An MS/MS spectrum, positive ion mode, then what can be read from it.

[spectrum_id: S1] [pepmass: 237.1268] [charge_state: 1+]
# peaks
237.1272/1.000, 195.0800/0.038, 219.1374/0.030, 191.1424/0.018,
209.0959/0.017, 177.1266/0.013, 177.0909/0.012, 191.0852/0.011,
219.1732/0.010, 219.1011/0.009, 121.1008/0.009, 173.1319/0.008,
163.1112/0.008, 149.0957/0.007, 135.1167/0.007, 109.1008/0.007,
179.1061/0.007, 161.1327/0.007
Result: Neutral losses: C2H4 to 209.0959, C3H6 to 195.0800, C2H6O to 191.0852. Fragments with one fitting formula: 173.1319 C13H17+, 135.1167 C10H15+. RT = 7.2 min

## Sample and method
Source given for the study: environmental samples
Instrument: LTQ Orbitrap Elite
Study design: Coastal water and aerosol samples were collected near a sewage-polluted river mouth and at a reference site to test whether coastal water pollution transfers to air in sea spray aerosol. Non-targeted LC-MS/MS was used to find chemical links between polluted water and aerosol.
This injection: material: sea spray aerosol on filter
Title: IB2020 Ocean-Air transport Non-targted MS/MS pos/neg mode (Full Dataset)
